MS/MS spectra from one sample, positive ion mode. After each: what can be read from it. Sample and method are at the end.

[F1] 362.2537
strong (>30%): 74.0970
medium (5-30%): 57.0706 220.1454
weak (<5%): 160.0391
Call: Tentative composition C18H36NO6+. This scan alone may not settle the call. Retention time: 4.5 min.
Peak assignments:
  m/z 74.0970 C4H12N+
  m/z 57.0706 C4H9+

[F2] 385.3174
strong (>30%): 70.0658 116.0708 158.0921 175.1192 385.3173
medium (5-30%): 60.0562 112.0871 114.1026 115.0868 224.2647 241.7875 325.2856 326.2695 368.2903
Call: [M+H]+ of C20H40N4O3; probably C14:0 N-Acyl Arginine, CCCCCCCCCCCCCC(=O)NC(CCCN=C(N)N)C(=O)O or a near isomer. Class: Carboxylic acids and derivatives. This scan alone may not settle the call. Retention time: 4.6 min.
Candidates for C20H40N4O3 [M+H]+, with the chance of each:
  C14:0 N-Acyl Arginine, CCCCCCCCCCCCCC(=O)NC(CCCN=C(N)N)C(=O)O 0.24
  something else 0.76
Peak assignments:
  m/z 385.3173 C20H41N4O3+ (precursor)
  m/z 326.2695 C19H36NO3+ (loss of CH5N3)
  m/z 325.2856 C19H37N2O2+ (loss of CH4N2O)
  m/z 175.1192 C6H15N4O2+
  m/z 158.0921 C6H12N3O2+
  m/z 116.0708 C5H10NO2+
  m/z 115.0868 C5H11N2O+
  m/z 114.1026 C5H12N3+
  m/z 112.0871 C5H10N3+
  m/z 70.0658 C4H8N+

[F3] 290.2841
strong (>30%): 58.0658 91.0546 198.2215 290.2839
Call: [M]+ of C20H36N; probably benzyl-dimethyl-undecylazanium, CCCCCCCCCCC[N+](C)(C)Cc1ccccc1 or a near isomer. Class: Benzene and substituted derivatives. Retention time: 4.7 min.
Candidates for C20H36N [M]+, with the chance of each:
  benzyl-dimethyl-undecylazanium, CCCCCCCCCCC[N+](C)(C)Cc1ccccc1 0.75
  something else 0.25
Peak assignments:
  m/z 290.2839 C20H36N+ (precursor)
  m/z 198.2215 C13H28N+ (loss of C7H8)
  m/z 91.0546 C7H7+ (loss of C13H29N)
  m/z 58.0658 C3H8N+

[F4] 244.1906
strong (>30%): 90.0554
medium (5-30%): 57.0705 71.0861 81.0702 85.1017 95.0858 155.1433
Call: C13H26NO3+; most likely C13H25NO3 as [M+H]+. No structure assigned. Class: Carboxylic acids and derivatives. Retention time: 4.8 min.
Candidates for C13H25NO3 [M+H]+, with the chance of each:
  Ala-C10:0, CCCCCCCCCC(=O)NC(C)C(=O)O 0.24
  something else 0.76
Peak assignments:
  m/z 155.1433 C10H19O+ (loss of C3H7NO2)
  m/z 95.0858 C7H11+ (loss of C6H15NO3)
  m/z 90.0554 C3H8NO2+ (loss of C10H18O)
  m/z 85.1017 C6H13+ (loss of C7H13NO3)
  m/z 81.0702 C6H9+ (loss of C7H17NO3)
  m/z 71.0861 C5H11+ (loss of C8H15NO3)
  m/z 57.0705 C4H9+ (loss of C9H17NO3)

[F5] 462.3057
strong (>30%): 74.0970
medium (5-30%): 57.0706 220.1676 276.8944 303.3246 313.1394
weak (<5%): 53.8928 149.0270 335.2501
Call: Small ions: 74.0970 C4H12N+. Tentative formulas, best first: C23H44NO8+ 0.36. Retention time: 5.1 min.

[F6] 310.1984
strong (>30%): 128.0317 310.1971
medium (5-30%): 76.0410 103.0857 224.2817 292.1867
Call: Composition C15H29NNaO4+; not identified further. This ion alone may not settle the call. Retention time: 5.1 min.

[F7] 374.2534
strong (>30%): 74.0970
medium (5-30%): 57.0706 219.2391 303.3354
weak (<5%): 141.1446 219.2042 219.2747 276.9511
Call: C19H36NO6+; most likely C19H35NO6 as [M+H]+. No structure assigned. Class: Carboxylic acids and derivatives. This scan alone may not settle the call. Retention time: 5.1 min.
Peak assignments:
  m/z 74.0970 C4H12N+
  m/z 57.0706 C4H9+

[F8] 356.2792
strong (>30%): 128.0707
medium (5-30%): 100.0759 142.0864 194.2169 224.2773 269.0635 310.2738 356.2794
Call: [M+H]+ of C20H37NO4; probably 1-(3-dodecoxy-3-oxopropyl)pyrrolidine-2-carboxylic acid, CCCCCCCCCCCCOC(=O)CCN1CCCC1C(=O)O or a near isomer. Class: Carboxylic acids and derivatives. Retention time: 5.2 min.
Candidates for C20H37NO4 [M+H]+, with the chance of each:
  1-(3-dodecoxy-3-oxopropyl)pyrrolidine-2-carboxylic acid, CCCCCCCCCCCCOC(=O)CCN1CCCC1C(=O)O 0.71
  something else 0.29
Peak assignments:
  m/z 356.2794 C20H38NO4+ (precursor)
  m/z 310.2738 C19H36NO2+ (loss of CH2O2)
  m/z 142.0864 C7H12NO2+
  m/z 128.0707 C6H10NO2+
  m/z 100.0759 C5H10NO+

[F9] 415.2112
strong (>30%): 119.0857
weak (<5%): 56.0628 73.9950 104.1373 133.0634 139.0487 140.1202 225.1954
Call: Tentative composition C24H31O6+. Retention time: 5.3 min.
Candidates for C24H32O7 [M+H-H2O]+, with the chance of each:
  Schizandrin, COc1cc2c(c(OC)c1OC)-c1c(cc(OC)c(OC)c1OC)CC(C)(O)C(C)C2 0.18
  something else 0.82
Peak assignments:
  m/z 119.0857 C9H11+

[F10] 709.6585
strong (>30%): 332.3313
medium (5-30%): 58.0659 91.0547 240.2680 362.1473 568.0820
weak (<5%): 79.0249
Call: Small ions: 91.0547 C7H7+. Commonly read as 91.0547 (benzyl or tropylium), though other structures fit. Tentative formulas, best first: C47H85N2O2+ 0.14. Retention time: 5.4 min.

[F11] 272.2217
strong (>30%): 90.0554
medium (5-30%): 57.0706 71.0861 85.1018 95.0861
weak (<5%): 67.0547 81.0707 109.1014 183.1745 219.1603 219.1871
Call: C15H30NO3+; most likely C15H29NO3 as [M+H]+. No structure assigned. Class: Carboxylic acids and derivatives. Retention time: 5.5 min.
Candidates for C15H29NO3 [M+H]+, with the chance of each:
  2-(dodecanoylamino)propanoic acid, CCCCCCCCCCCC(=O)NC(C)C(=O)O 0.30
  N-Dodecanoyl-N-methylglycine, CCCCCCCCCCCC(=O)N(C)CC(=O)O 0.13
  something else 0.57
Peak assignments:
  m/z 109.1014 C8H13+ (loss of C7H17NO3)
  m/z 95.0861 C7H11+ (loss of C8H19NO3)
  m/z 90.0554 C3H8NO2+ (loss of C12H22O)
  m/z 85.1018 C6H13+ (loss of C9H17NO3)
  m/z 81.0707 C6H9+ (loss of C9H21NO3)
  m/z 71.0861 C5H11+
  m/z 57.0706 C4H9+

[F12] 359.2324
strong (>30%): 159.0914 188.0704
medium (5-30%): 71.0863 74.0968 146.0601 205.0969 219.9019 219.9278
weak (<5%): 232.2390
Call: [M+H]+ of C21H30N2O3; best candidate, uncertain: C10:0 N-Acyl Tryptophan, CCCCCCCCCC(=O)NC(Cc1c[nH]c2ccccc12)C(=O)O. Class: Carboxylic acids and derivatives. Retention time: 5.5 min.
Candidates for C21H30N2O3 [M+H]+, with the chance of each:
  C10:0 N-Acyl Tryptophan, CCCCCCCCCC(=O)NC(Cc1c[nH]c2ccccc12)C(=O)O 0.57
  something else 0.43
Peak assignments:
  m/z 205.0969 C11H13N2O2+ (loss of C10H18O)
  m/z 188.0704 C11H10NO2+ (loss of C10H21NO)
  m/z 159.0914 C10H11N2+
  m/z 146.0601 C9H8NO+
  m/z 74.0968 C4H12N+
  m/z 71.0863 C5H11+

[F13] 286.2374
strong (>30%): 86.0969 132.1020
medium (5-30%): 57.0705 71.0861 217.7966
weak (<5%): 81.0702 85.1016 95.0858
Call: [M+H]+ of C16H31NO3; a weak lead is 2-(decanoylamino)hexanoic acid, CCCCCCCCCC(=O)NC(CCCC)C(=O)O or something close to it. Class: Carboxylic acids and derivatives. Retention time: 5.5 min.
Candidates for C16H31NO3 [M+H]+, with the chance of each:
  Leu-C10:0, CCCCCCCCCC(=O)NC(CC(C)C)C(=O)O 0.30
  2-(decanoylamino)hexanoic acid, CCCCCCCCCC(=O)NC(CCCC)C(=O)O 0.04
  2-(decanoylamino)-3-methylpentanoic acid, CCCCCCCCCC(=O)NC(C(=O)O)C(C)CC (in silico) 0.03
  something else 0.63
Peak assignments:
  m/z 132.1020 C6H14NO2+ (loss of C10H18O)
  m/z 95.0858 C7H11+ (loss of C9H21NO3)
  m/z 86.0969 C5H12N+
  m/z 85.1016 C6H13+
  m/z 71.0861 C5H11+
  m/z 57.0705 C4H9+

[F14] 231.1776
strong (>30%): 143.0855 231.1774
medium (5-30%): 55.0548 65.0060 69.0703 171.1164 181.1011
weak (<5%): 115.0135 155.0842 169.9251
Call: Small ions: 69.0703 C5H9+, 55.0548 C4H7+. Retention time: 5.6 min.

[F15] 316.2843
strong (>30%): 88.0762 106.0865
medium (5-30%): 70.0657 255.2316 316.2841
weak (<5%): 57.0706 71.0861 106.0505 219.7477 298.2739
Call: [M+H]+ of C18H37NO3; probably N,N-bis(2-hydroxyethyl)tetradecanamide, CCCCCCCCCCCCCC(=O)N(CCO)CCO or a near isomer. Class: Fatty Acyls. Retention time: 5.6 min.
Candidates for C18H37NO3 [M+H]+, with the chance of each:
  N,N-bis(2-hydroxyethyl)tetradecanamide, CCCCCCCCCCCCCC(=O)N(CCO)CCO 0.73
  something else 0.27
Peak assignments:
  m/z 316.2841 C18H38NO3+ (precursor)
  m/z 255.2316 C16H31O2+ (loss of C2H7NO)
  m/z 106.0865 C4H12NO2+
  m/z 88.0762 C4H10NO+
  m/z 70.0657 C4H8N+
  m/z 57.0706 C4H9+

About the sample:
The study covers: Botrytis cinerea, Bacillus subtilis
Mass spectrometer: Q Exactive HF
Preparation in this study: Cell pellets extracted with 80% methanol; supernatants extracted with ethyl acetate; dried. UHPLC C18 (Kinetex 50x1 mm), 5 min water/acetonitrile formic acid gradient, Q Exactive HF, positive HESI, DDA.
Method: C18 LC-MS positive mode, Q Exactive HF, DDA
Dataset: Botrytis-Bacillus - Interaction
Accession: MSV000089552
